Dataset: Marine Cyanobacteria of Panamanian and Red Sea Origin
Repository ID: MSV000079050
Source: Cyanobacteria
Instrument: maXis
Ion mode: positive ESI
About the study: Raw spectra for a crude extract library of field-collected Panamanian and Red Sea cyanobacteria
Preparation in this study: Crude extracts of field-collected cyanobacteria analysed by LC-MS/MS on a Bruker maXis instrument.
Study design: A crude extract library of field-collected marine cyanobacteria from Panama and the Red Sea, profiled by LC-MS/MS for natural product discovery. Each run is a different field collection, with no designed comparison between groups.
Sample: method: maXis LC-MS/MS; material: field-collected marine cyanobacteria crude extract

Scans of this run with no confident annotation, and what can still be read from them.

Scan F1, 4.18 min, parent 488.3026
488.298:100 precursor
412.285:11
470.289:7 C26H41NNaO5+ loss of H2O
485.790:6
430.292:6
486.252:5
413.270:5
431.297:4
414.270:3
337.254:3
485.288:3
229.154:3 C14H22NaO+
209.132:3
471.292:3
448.311:3 C26H42NO5+ loss of HNaO
338.258:2
466.318:2
467.306:2
158.082:2 C7H12NO3+
227.142:2
241.161:2 C17H21O+
468.241:2
Which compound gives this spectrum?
Tentatively glycocholic acid, CC(CCC(=O)NCC(=O)O)C1CCC2C3C(O)CC4CC(O)CCC4(C)C3CC(O)C12C or a related isomer (C26H43NO6, [M+Na]+). Class: Steroids and steroid derivatives.

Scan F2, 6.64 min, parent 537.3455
537.339:100 precursor
199.093:12 C8H16NaO4+
271.088:7
291.195:5
Annotation?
Tentatively CC(C)(C)CC(C)(C)c1ccc(OCCOCCOCCOCCOCCOCCOCCO)cc1 (C28H50O8, [M+Na]+). A better scan would help confirm this.
Structure candidates for C28H50O8 [M+Na]+, most likely first: 54% CC(C)(C)CC(C)(C)c1ccc(OCCOCCOCCOCCOCCOCCOCCO)cc1; 46% not listed

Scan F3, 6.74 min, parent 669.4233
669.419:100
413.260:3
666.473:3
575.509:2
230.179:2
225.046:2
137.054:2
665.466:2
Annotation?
Tentative composition C34H62NaO11+. This ion alone may not settle the call.

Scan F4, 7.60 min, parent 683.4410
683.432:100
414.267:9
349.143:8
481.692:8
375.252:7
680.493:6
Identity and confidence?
Tentative composition C35H64NaO11+. This ion alone may not settle the call.

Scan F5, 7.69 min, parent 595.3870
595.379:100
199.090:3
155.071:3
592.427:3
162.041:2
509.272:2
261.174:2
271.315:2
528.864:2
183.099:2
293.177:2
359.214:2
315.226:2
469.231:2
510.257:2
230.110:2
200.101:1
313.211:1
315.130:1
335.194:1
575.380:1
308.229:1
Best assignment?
Tentative composition C31H56NaO9+. This ion alone may not settle the call.

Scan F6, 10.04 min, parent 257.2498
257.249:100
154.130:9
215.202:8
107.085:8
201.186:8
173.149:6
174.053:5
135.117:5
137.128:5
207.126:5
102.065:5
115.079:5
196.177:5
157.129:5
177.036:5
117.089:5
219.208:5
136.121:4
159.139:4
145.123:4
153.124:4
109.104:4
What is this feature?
Composition C16H33O2+; not identified further. A better scan would help confirm this.

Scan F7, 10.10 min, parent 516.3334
239.238:100 C16H31O+
516.328:86 precursor
257.246:81 C16H33O2+
258.251:39
275.257:30 C16H35O3+
240.239:29
301.220:26
202.124:20 C13H16NO+
276.262:18
137.134:15 C10H17+
95.086:14 C7H11+
175.109:13 C10H16NaO+
404.207:12 C20H31NNaO6+
187.169:12 C11H23O2+
109.101:12 C8H13+
133.028:11 C8H5O2+
219.213:11 C16H27+
514.306:11
115.018:11
173.155:9 C10H21O2+
103.078:9
385.229:9
Identity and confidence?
Tentative composition C28H47NNaO6+. A better scan would help confirm this.

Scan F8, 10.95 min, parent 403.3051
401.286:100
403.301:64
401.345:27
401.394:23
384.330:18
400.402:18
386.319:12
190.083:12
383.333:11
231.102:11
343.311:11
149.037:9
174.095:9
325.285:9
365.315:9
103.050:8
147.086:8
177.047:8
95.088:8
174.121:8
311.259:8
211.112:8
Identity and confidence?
Tentative composition C22H43O6+. Much of the strong signal is not assigned to this ion.

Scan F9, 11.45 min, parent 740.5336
740.526:100 precursor
564.495:43 C33H67NNaO4+
405.318:33
300.155:15
738.624:13
407.300:11 C21H43O7+
403.303:11
565.499:11
407.332:10 C22H47O6+
253.070:10
495.331:10 C26H48NaO7+
336.178:8
181.045:8 C7H10NaO4+
269.223:8
383.191:7 C16H31O10+
406.327:7
496.328:7 C25H47NNaO7+
167.069:6
738.492:6
357.320:6
369.319:6 C26H41O+
338.348:6
Annotation?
Tentative composition C39H75NNaO10+. This ion alone may not settle the call.

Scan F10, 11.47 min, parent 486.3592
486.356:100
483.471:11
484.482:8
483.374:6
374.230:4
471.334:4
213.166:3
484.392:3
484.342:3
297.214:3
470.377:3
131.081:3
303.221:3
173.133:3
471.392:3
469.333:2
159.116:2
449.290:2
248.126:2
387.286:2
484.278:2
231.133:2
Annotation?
Tentative composition C28H49NNaO4+. This ion alone may not settle the call.

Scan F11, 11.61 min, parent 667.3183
593.277:100 C35H37N4O5+ loss of C3H6O2
667.312:98 precursor
594.278:42
549.286:35
465.228:30
480.250:29
503.246:27
595.282:16
466.232:15
636.286:12
607.295:11 C36H39N4O5+ loss of C2H4O2
504.249:9
608.303:8
575.265:7 C35H35N4O4+ loss of C3H8O3
551.294:7 C35H39N2O4+
580.299:7
550.290:7
146.119:6 C7H16NO2+
479.243:6
579.265:6 C34H35N4O5+ loss of C4H8O2
565.274:6 C35H37N2O5+
635.284:5 C37H39N4O6+ loss of CH4O
Best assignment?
C38H43N4O7+; most likely C38H42N4O7 as [M+H]+. No structure assigned. Class: Tetrapyrroles and derivatives.
Structure candidates for C38H42N4O7 [M+H]+, most likely first: 23% COC(=O)CCC1=C(C)c2cc3[nH]c(cc4nc(cc5[nH]c(cc1n2)c(C)c5CCC(=O)OC)C(CCC(=O)OC)=C4C)c(C)c3C(C)=O; 5% C=Cc1c2[nH]c(c1C)C=C1N=C(C(=C(O)C(=O)OC)C3=NC(=CC4=NC(=C2)C(C)=C4CC)C(C)=C3C(=O)OC)C(CCC(=O)OCC)C1C; 4% CCC1=C(C)C2=NC1=CC1=C(C)C3=C(O)C(C)(C(=O)OC)C(=C4NC(=CC5=NC(=C2)C(CC(=O)OC)=C5C)C(C)C4CCC(=O)OC)C3=N1; 68% not listed

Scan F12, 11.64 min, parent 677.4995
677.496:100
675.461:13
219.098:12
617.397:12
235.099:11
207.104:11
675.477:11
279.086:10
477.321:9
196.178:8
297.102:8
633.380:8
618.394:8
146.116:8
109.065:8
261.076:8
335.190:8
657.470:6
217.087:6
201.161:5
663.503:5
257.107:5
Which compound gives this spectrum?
Composition C38H70NaO8+; not identified further. This ion alone may not settle the call.

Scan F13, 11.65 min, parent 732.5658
556.530:100 C34H70NO4+
538.519:51 C34H68NO3+
732.560:47 precursor
238.255:36 C16H32N+
256.264:30 C16H34NO+
557.536:24
539.520:20
558.540:18 C34H72NO4+
300.288:15 C18H38NO2+
540.526:13
146.121:8
520.512:8 C34H66NO2+
714.549:7 C40H76NO9+ loss of H2O
257.266:6
253.069:6 C12H13O6+
715.560:6
541.532:6
559.546:5
729.619:5
730.532:5
349.251:5 C25H33O+
239.264:5
What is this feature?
Tentative composition C40H78NO10+. A better scan would help confirm this.
Structure candidates for C40H77NO10 [M+H]+, most likely first: 10% CCCCCCCCCCCCCCCC(O)C(COC1OC(C(=O)O)C(O)C(O)C1O)NC(=O)C(O)CCCCCCCCCCCCCC (in silico); 90% not listed

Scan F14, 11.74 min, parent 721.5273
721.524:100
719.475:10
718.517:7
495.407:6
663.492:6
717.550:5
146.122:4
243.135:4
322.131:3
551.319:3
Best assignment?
Tentative composition C40H74NaO9+. This ion alone may not settle the call.

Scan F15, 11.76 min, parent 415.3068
415.303:100 precursor
413.339:45
190.074:32
413.271:30
107.088:22
403.762:22
163.064:21
189.071:20 C15H9+
171.113:20 C8H15N2O2+
175.056:20
397.302:19
412.354:18
217.101:18 C17H13+
203.091:17 C10H11N4O+
203.176:16 C10H23N2O2+
367.332:16
397.344:16
149.137:14
231.119:14
301.203:14 C17H25N4O+
285.248:14
191.090:13
What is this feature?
Tentative composition C24H39N4O2+.
Structure candidates for C24H38N4O2 [M+H]+, most likely first: 39% Cc1nnn(CC(=O)C2CCC3C4CCC5CC(C)(O)CCC5(C)C4CCC23C)n1; 61% not listed

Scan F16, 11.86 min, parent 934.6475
934.640:100
471.237:74
415.177:73 C23H27O7+
527.298:52 C31H43O7+
749.424:44 C44H61O10+
619.285:31
639.420:31 C39H59O7+
219.173:27 C15H23O+
563.219:25
620.296:23
528.309:20 C34H42NO4+
502.378:19 C27H52NO7+
806.486:19 C47H68NO10+
805.498:18 C48H69O10+
675.352:17
661.418:15
520.391:15 C38H50N+
731.389:14
932.635:14
472.242:14
395.344:14
511.345:14
What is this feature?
Tentative composition C56H88NO10+. This ion alone may not settle the call.

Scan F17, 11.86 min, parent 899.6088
219.174:100 C15H23O+
899.604:72 precursor
220.180:25
419.338:12 C23H47O6+
553.365:11 C38H49O3+
681.432:10 C41H61O8+
478.370:10
417.331:9
505.330:9 C33H45O4+
517.453:9
493.362:8
461.349:8 C25H49O7+
470.363:8
480.457:8
496.288:8
455.345:8
483.385:8 C32H51O3+
514.421:8
433.350:8
496.448:8
475.320:7 C32H43O3+
489.414:7
Which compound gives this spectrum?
Tentative composition C56H83O9+. This ion alone may not settle the call.

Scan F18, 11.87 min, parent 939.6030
939.597:100 precursor
472.246:4
415.175:3
416.180:3
220.181:2
505.421:2
528.305:2
661.394:2
620.286:2
522.409:2
473.258:1 C27H37O7+
497.394:1
936.646:1
935.645:1
500.782:1
582.233:1
503.399:1 C28H55O7+
527.300:1
563.229:1
474.248:1
540.430:1
553.415:1 C32H57O7+
Identity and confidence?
Tentatively CC(C)(C)c1cc(CCC(=O)OCC(CO)(COC(=O)CCc2cc(C(C)(C)C)c(O)c(C(C)(C)C)c2)COC(=O)CCc2cc(C(C)(C)C)c(O)c(C(C)(C)C)c2)cc(C(C)(C)C)c1O or a related isomer (C56H84O10, [M+Na]+). A better scan would help confirm this.
Structure candidates for C56H84O10 [M+Na]+, most likely first: 31% CC(C)(C)c1cc(CCC(=O)OCC(CO)(COC(=O)CCc2cc(C(C)(C)C)c(O)c(C(C)(C)C)c2)COC(=O)CCc2cc(C(C)(C)C)c(O)c(C(C)(C)C)c2)cc(C(C)(C)C)c1O; 5% COCC(COC(=O)CCc1cc(C(C)C)c(O)c(C(C)(C)C)c1)(COC(=O)CCc1cc(C(C)(C)C)c(O)c(C(C)(C)C)c1)COC(=O)CCc1cc(C(C)(C)C)c(O)c(C(C)(C)C)c1; 64% not listed

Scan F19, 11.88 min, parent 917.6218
471.237:100
415.177:99 C23H27O7+
749.426:94 C44H61O10+
527.301:92 C31H43O7+
750.429:67
693.362:46 C40H53O10+
528.303:35
694.365:25
731.413:24 C44H59O9+
416.179:23
805.489:22 C48H69O10+
563.225:21 C32H35O9+
583.365:20 C35H51O7+
619.289:19 C36H43O9+
675.354:19 C40H51O9+
472.243:17
219.174:14 C15H23O+
732.422:12
637.301:11 C36H45O10+
751.430:11
584.377:11
639.423:10 C39H59O7+
Best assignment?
Tentatively CC(C)(C)c1cc(CCC(=O)OCC(CO)(COC(=O)CCc2cc(C(C)(C)C)c(O)c(C(C)(C)C)c2)COC(=O)CCc2cc(C(C)(C)C)c(O)c(C(C)(C)C)c2)cc(C(C)(C)C)c1O (C56H84O10, [M+H]+).
Structure candidates for C56H84O10 [M+H]+, most likely first: 66% CC(C)(C)c1cc(CCC(=O)OCC(CO)(COC(=O)CCc2cc(C(C)(C)C)c(O)c(C(C)(C)C)c2)COC(=O)CCc2cc(C(C)(C)C)c(O)c(C(C)(C)C)c2)cc(C(C)(C)C)c1O; 34% not listed

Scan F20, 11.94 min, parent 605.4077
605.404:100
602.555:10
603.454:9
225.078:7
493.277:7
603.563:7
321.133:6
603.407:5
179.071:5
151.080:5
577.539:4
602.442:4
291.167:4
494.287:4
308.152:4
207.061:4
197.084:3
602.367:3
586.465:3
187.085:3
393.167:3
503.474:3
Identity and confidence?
Tentative composition C33H58NaO8+. A better scan would help confirm this.

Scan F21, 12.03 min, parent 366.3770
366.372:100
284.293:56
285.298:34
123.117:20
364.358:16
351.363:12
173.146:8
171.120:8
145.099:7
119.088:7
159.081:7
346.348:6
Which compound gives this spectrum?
Tentative composition C24H48NO+. A better scan would help confirm this.

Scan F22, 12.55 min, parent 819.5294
819.529:100 precursor
323.112:46
816.560:34
409.350:23 C29H45O+
817.570:21
759.506:20
411.368:19
424.369:18
287.088:18
423.365:17 C30H47O+
421.355:16 C23H49O6+
397.352:15
408.339:15
760.506:14
644.418:13
422.355:13
425.381:13 C30H49O+
146.118:13
413.381:12 C29H49O+
295.118:12
283.116:12
563.455:12 C31H63O8+
What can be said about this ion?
Tentative composition C44H76NaO12+. A better scan would help confirm this.
